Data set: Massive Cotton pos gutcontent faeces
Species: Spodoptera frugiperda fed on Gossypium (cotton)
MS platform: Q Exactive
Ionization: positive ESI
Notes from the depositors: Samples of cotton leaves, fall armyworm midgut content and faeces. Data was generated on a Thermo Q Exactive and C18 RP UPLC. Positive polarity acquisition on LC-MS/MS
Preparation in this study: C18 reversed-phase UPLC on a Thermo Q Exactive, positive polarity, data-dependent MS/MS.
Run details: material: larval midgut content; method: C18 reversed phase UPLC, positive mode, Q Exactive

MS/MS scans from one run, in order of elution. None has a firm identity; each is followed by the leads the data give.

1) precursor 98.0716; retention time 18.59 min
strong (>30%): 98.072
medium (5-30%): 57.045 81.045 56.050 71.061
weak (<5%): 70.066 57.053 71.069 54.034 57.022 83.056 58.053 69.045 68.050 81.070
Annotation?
Mass differences fit NH3 to 81.045, HCN to 71.061. Formula candidates: C4H8N3+, score 0.89. The first would be C4H7N3 as [M+H]+. Assuming C4H8N3+: main product ions: 81.045 C4H5N2+, 71.061 C3H7N2+, 57.045 C2H5N2+, 56.050 C3H6N+, 54.034 C3H4N+. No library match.

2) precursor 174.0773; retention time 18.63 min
strong (>30%): 133.064 [C7H7N3+•] 174.078 [C8H8N5+ (precursor)] 133.051 [C6H5N4+ loss of C2H3N] 147.067 [C7H7N4+ loss of HCN]
medium (5-30%): 87.056 111.056 132.056 [C7H6N3+ loss of CH2N2] 134.071 [C7H8N3+ loss of CN2] 120.056 [C6H6N3+ loss of C2H2N2] 92.037 121.064
weak (<5%): 106.040 [C5H4N3+ loss of C3H4N2] 59.061 106.053 165.078 150.066 122.072 147.092 108.056 169.034 159.066 134.059 83.001 69.999 114.879 55.998
What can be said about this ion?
Best ion formula, uncertain: C8H8N5+. The call may need more than this one scan.

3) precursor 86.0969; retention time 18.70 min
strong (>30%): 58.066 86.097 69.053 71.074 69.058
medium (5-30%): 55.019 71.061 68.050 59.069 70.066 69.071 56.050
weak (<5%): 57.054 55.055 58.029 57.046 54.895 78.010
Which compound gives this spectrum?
Mass differences fit C2H4 to 58.066. Small ions: 70.066 C4H8N+, 69.071 C5H9+, 58.066 C3H8N+, 56.050 C3H6N+. Formula: undetermined. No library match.

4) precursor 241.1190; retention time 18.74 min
strong (>30%): 241.120 [C12H13N6+ (precursor)] 200.093 [C10H10N5+ loss of C2H3N]
medium (5-30%): 201.101 [C10H11N5+•] 214.108 [C11H12N5+ loss of HCN] 159.067 [C8H7N4+ loss of C4H6N2] 173.082 [C9H9N4+ loss of C3H4N2] 161.082 [C8H9N4+ loss of C4H4N2] 122.072 [C6H8N3+] 126.067 132.056 [C7H6N3+] 176.959 199.097 [C11H11N4+ loss of CH2N2] 219.751 134.071 [C7H8N3+] 148.977 224.094 [C12H10N5+ loss of NH3] 158.071 [C9H8N3+ loss of C3H5N3] 175.097 [C9H11N4+ loss of C3H2N2] 81.045 [C4H5N2+] 141.022
weak (<5%): 70.066 [C4H8N+] 158.948 187.069 65.093
Best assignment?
Best ion formula, uncertain: C12H13N6+. This ion alone may not settle the call.

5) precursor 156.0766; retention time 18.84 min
strong (>30%): 110.072 [C5H8N3+ loss of CH2O2] 69.045 [C3H5N2+ loss of C3H5NO2]
medium (5-30%): 84.056 [C3H6N3+ loss of C3H4O2] 98.097 114.067 [C4H8N3O+ loss of C2H2O] 97.076 [C5H9N2+ loss of CHNO2] 85.040 [C3H5N2O+ loss of C3H5NO]
weak (<5%): 113.071 [C5H9N2O+ loss of HNCO] 139.123 156.077 [C6H10N3O2+ (precursor)] 85.077 [C4H9N2+ loss of C2HNO2] 112.087 68.050 111.092 113.108 70.066 72.081 138.103 59.061 115.051 115.106 56.050 73.040 71.061 112.051 114.103 59.037 83.061 139.087 60.045 126.103 139.106 99.056 101.071 97.040 67.030
Best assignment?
C6H10N3O2+; most likely C6H9N3O2 as [M+H]+. No structure assigned.
Ranked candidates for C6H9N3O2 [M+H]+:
histidine, NC(Cc1c[nH]cn1)C(=O)O, p=14%
3-(1-Pyrazolyl)-alanine, NC(Cn1cccn1)C(=O)O, p=7%
2-(pyrazol-1-ylamino)propanoic acid, CC(Nn1cccn1)C(=O)O, p=7%
something else, p=72%

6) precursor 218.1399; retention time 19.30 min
strong (>30%): 218.140 [C11H16N5+ (precursor)] 180.077 176.093 [C8H10N5+ loss of C3H6]
medium (5-30%): 177.113 177.077 122.071 [C6H8N3+ loss of C5H8N2] 136.087 [C7H10N3+ loss of C4H6N2] 201.113 [C11H13N4+ loss of NH3] 135.066 [C6H7N4+ loss of C5H9N] 161.082 [C8H9N4+ loss of C3H7N] 149.082 [C7H9N4+ loss of C4H7N] 175.098 [C9H11N4+ loss of C2H5N] 134.071 [C7H8N3+ loss of C4H8N2] 163.098 [C8H11N4+ loss of C3H5N] 83.061 [C4H7N2+] 191.129 [C10H15N4+ loss of HCN] 81.045 [C4H5N2+] 159.067 [C8H7N4+ loss of C3H9N] 150.067 95.061 [C5H7N2+] 110.072 [C5H8N3+] 176.118 [C10H14N3+ loss of CH2N2] 97.077 [C5H9N2+] 160.087 [C9H10N3+ loss of C2H6N2] 148.087 [C8H10N3+ loss of C3H6N2] 150.103 [C8H12N3+ loss of C3H4N2] 162.066 109.076 [C6H9N2+] 191.092 161.095 [C9H11N3+•] 108.056 [C5H6N3+] 200.093 68.050 [C4H6N+] 177.097
weak (<5%): 136.074 [C6H8N4+•] 136.051
What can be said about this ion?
Ion formula C11H16N5+; adduct and structure open. This ion alone may not settle the call.

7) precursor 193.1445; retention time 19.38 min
strong (>30%): 193.145 [C10H17N4+ (precursor)] 122.072 [C6H8N3+ loss of C4H9N] 151.098 [C7H11N4+ loss of C3H6]
medium (5-30%): 161.082 150.103 [C8H12N3+ loss of C2H5N] 110.072 [C5H8N3+ loss of C5H9N] 152.082 97.076 [C5H9N2+ loss of C5H8N2] 155.082 134.071 [C7H8N3+ loss of C3H9N] 111.092 [C6H11N2+ loss of C4H6N2] 176.118 [C10H14N3+ loss of NH3] 109.076 [C6H9N2+ loss of C4H8N2] 56.050 [C3H6N+] 95.061 [C5H7N2+ loss of C5H10N2] 83.061 [C4H7N2+] 152.101 70.066 [C4H8N+] 152.118 [C8H14N3+ loss of C2H3N] 124.087 [C6H10N3+ loss of C4H7N] 81.045 [C4H5N2+] 175.098 135.092 [C8H11N2+ loss of C2H6N2] 163.098 [C8H11N4+ loss of C2H6] 136.087 [C7H10N3+ loss of C3H7N] 138.102 [C7H12N3+ loss of C3H5N] 176.101 108.056 [C5H6N3+ loss of C5H11N] 166.097 150.085 149.082 [C7H9N4+ loss of C3H8] 176.082 72.081 [C4H10N+] 151.106 120.056 [C6H6N3+ loss of C4H11N] 82.066 [C5H8N+]
What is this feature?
Best ion formula, uncertain: C10H17N4+. The call may need more than this one scan.

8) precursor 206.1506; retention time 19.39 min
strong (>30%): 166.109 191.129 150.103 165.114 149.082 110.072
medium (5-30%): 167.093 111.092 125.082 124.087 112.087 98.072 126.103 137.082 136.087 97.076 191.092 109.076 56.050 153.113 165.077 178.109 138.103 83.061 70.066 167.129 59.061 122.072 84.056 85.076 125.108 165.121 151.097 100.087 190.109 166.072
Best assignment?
Small ions: 167.129 C8H15N4+, 153.113 C7H13N4+, 100.087 C4H10N3+, 85.076 C4H9N2+, 70.066 C4H8N+, 59.061 C2H7N2+, 56.050 C3H6N+. Often a marker: 70.066 (proline immonium); isomers are possible. Formula: undetermined. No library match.

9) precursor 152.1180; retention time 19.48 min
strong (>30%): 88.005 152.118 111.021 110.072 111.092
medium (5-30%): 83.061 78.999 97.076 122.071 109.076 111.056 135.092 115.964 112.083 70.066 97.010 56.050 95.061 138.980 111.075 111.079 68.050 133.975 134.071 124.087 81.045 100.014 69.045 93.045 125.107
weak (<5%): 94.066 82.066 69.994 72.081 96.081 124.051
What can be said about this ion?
Best ion formula, uncertain: C8H14N3+.

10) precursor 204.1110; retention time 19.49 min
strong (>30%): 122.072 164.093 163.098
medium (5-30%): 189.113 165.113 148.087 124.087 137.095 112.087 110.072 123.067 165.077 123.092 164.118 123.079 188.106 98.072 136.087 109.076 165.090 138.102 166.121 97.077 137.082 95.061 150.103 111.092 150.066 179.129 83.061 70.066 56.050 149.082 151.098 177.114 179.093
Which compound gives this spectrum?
Small ions: 164.118 C9H14N3+, 164.093 C7H10N5+, 150.103 C8H12N3+, 149.082 C7H9N4+, 148.087 C8H10N3+, 138.102 C7H12N3+, 136.087 C7H10N3+, 124.087 C6H10N3+, 123.092 C7H11N2+, 122.072 C6H8N3+, 112.087 C5H10N3+, 111.092 C6H11N2+, 110.072 C5H8N3+, 109.076 C6H9N2+, 98.072 C4H8N3+, 97.077 C5H9N2+, 95.061 C5H7N2+, 83.061 C4H7N2+, 70.066 C4H8N+, 56.050 C3H6N+. Formula: undetermined. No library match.

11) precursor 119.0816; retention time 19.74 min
strong (>30%): 59.061 [C2H7N2+ loss of C2H4O2] 87.056 [C3H7N2O+ loss of CH4O] 91.055
medium (5-30%): 92.050 113.964 78.011 78.035 96.045 100.079
What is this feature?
Best ion formula, uncertain: C4H11N2O2+.

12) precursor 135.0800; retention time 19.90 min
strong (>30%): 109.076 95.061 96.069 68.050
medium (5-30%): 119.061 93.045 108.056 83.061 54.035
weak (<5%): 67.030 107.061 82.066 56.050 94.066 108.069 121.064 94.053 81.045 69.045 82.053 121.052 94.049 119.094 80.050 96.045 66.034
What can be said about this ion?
Small ions: 119.061 C7H7N2+, 108.056 C5H6N3+, 95.061 C5H7N2+, 93.045 C5H5N2+, 68.050 C4H6N+. Formula: undetermined. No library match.

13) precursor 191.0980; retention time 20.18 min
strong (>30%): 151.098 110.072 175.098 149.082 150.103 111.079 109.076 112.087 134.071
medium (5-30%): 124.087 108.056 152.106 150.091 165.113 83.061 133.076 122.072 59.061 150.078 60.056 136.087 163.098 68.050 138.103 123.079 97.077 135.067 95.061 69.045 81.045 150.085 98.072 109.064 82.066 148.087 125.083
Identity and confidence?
Small ions: 112.087 C5H10N3+, 98.072 C4H8N3+, 97.077 C5H9N2+, 83.061 C4H7N2+, 82.066 C5H8N+, 69.045 C3H5N2+, 68.050 C4H6N+, 59.061 C2H7N2+. Formula: undetermined. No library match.

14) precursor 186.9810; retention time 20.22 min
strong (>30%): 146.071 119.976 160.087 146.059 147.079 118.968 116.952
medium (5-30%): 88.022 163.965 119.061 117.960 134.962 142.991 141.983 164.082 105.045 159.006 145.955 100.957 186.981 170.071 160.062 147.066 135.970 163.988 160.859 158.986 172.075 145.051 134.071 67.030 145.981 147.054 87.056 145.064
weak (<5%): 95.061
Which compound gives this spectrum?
Likely inorganic or metal-containing ion. A better scan would help confirm this.

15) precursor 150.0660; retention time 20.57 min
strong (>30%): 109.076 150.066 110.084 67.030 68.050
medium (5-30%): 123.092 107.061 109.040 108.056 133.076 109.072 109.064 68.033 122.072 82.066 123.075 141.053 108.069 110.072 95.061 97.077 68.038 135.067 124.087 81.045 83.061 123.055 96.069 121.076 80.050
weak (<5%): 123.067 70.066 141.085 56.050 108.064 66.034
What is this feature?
Best ion formula, uncertain: C7H8N3O+.

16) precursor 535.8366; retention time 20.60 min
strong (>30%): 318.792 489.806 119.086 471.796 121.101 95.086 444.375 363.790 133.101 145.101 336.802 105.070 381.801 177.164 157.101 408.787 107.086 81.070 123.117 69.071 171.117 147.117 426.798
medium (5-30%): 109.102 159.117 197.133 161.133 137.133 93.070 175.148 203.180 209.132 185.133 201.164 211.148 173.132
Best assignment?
Likely inorganic or metal-containing ion.
